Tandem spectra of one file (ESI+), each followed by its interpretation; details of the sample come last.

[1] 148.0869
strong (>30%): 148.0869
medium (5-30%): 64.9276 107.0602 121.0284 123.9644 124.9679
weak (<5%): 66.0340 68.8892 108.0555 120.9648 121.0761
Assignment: Ion formula probably C8H10N3+. Eluted at 9.4 min.

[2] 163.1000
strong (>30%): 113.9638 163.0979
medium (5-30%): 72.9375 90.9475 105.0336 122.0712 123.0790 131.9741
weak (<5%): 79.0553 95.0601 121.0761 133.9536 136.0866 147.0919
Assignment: Unassigned. Eluted at 9.4 min.

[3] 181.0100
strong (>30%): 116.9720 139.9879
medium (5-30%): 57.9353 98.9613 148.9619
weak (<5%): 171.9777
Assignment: Likely inorganic or metal-containing ion. (p = 0.80). Eluted at 9.5 min.

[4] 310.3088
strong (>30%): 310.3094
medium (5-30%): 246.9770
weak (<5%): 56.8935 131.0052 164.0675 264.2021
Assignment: The ion is C20H40NO+. May be an in-source fragment. Eluted at 9.5 min.

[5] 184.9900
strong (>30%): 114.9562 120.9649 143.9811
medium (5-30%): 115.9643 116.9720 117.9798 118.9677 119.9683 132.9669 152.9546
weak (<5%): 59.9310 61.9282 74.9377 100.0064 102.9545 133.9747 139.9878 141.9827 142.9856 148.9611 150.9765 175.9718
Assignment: Likely inorganic or metal-containing ion. (p = 0.80). Eluted at 9.6 min.

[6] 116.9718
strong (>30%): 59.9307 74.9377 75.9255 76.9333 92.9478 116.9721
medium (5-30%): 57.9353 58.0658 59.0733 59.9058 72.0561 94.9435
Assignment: Likely inorganic or metal-containing ion. (p = 0.80). Eluted at 9.6 min.

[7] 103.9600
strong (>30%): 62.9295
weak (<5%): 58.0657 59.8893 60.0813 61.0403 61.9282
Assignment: Likely inorganic or metal-containing ion. (p = 0.80). Eluted at 9.6 min.

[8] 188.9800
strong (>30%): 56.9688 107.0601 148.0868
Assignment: Likely siloxane background ion. A better scan would help confirm this. (p = 0.90). Eluted at 9.6 min.

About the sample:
Species: Mus musculus
Acquired on: Q Exactive
Study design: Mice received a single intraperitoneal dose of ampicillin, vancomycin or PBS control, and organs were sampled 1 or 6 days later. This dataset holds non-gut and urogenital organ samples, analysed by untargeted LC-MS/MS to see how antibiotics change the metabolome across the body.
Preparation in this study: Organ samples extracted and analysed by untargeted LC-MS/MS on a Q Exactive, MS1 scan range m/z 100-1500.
Run details: material: brain; sex: female
Project: ABX 3D Mouse Plates 22-28
Accession: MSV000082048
